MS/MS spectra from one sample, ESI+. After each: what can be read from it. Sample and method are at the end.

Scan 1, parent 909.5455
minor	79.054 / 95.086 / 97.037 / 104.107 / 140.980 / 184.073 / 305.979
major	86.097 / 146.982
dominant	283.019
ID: Small ions: 104.107 C5H14NO+, 95.086 C7H11+, 86.097 C5H12N+, 79.054 C6H7+. RT = 7.3 min

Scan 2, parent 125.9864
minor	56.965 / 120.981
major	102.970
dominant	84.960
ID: Probably not a sample metabolite as such: calcium adduct ion, CaC3H4NO2+. RT = 7.4 min

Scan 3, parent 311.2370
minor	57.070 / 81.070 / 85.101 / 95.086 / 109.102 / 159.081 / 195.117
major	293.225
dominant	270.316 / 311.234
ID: Small ions: 109.102 C8H13+, 95.086 C7H11+, 85.101 C6H13+, 81.070 C6H9+, 57.070 C4H9+. RT = 7.4 min

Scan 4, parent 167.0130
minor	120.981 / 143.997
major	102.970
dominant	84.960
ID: Likely inorganic or metal-containing ion. RT = 7.3 min

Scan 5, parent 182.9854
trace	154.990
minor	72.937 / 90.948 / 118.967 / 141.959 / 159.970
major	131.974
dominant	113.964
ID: Likely inorganic or metal-containing ion. RT = 7.3 min

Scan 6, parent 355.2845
major	67.055 [C5H7+] / 109.101 [C8H13+] / 121.101 [C9H13+] / 123.117 [C9H15+] / 355.283 [C21H39O4+ (precursor)]
dominant	81.070 [C6H9+] / 95.086 [C7H11+] / 245.227 [C18H29+] / 263.237 [C18H31O+ (loss of C3H8O3)] / 337.274 [C21H37O3+ (loss of H2O)]
ID: Ion C21H39O4+, likely [M+H]+ of C21H38O4; structure open. RT = 7.3 min

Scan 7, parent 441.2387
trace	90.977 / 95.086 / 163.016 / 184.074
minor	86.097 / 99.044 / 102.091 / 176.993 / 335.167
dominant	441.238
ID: Small ions: 102.091 C5H12NO+, 99.044 C5H7O2+, 95.086 C7H11+, 86.097 C5H12N+. RT = 7.4 min

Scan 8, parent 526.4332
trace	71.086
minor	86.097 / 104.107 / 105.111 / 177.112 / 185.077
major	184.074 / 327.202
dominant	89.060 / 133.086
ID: Small ions: 133.086 C6H13O3+, 104.107 C5H14NO+, 89.060 C4H9O2+, 86.097 C5H12N+. Possible markers: 133.086 (polyethylene glycol unit), 104.107 (choline), 89.060 (polyethylene glycol unit). RT = 7.4 min

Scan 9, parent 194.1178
minor	58.066 [C3H8N+]
major	135.044 [C8H7O2+ (loss of C3H9N)]
dominant	194.118 [C11H16NO2+ (precursor)]
ID: [M]+ of C11H16NO2; best candidate, uncertain: (4-carboxyphenyl)methyl-trimethylazanium, C[N+](C)(C)Cc1ccc(C(=O)O)cc1. RT = 7.3 min.
Ranked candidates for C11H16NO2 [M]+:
- (4-carboxyphenyl)methyl-trimethylazanium, C[N+](C)(C)Cc1ccc(C(=O)O)cc1: 58%
- (3-carboxyphenyl)methyl-trimethylazanium, C[N+](C)(C)Cc1cccc(C(=O)O)c1: 6%
- something else: 36%

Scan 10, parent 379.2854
major	67.055 [C5H7+] / 81.070 [C6H9+] / 95.086 [C7H11+] / 119.086 [C9H11+] / 121.102 [C9H13+] / 133.102 [C10H13+] / 203.180 [C15H23+] / 379.286 [C23H39O4+ (precursor)]
dominant	269.227 [C20H29+] / 287.237 [C20H31O+ (loss of C3H8O3)]
ID: Ion C23H39O4+, likely [M+H]+ of C23H38O4; structure open. RT = 7.4 min

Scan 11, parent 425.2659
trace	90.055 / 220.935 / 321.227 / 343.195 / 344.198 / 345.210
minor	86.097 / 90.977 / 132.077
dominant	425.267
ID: Small ions: 90.055 C3H8NO2+, 86.097 C5H12N+. RT = 7.3 min

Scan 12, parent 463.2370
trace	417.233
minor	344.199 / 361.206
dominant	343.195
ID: Candidate ion formulas, none certain: C22H41O6P2+ 0.19. RT = 7.4 min

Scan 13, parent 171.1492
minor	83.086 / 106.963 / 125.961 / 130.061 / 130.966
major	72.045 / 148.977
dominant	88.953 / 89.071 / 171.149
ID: Ion C9H19N2O+, likely [M+H]+ of C9H18N2O; structure open. RT = 7.4 min

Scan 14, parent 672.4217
trace	67.055 [C5H7+] / 416.069
minor	109.101 [C8H13+] / 490.360 / 613.347 [C30H55NaO9P+ (loss of C3H9N)] / 672.423 [C33H64NNaO9P+ (precursor)]
major	86.097 [C5H12N+] / 146.982 [C2H5NaO4P+]
dominant	184.074 / 489.356 [C28H50NaO5+]
ID: Best ion formula, uncertain: C33H64NNaO9P+. RT = 7.3 min

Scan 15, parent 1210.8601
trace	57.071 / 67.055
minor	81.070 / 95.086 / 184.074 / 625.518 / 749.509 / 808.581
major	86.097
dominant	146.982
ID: Small ions: 95.086 C7H11+, 86.097 C5H12N+, 81.070 C6H9+. RT = 7.3 min
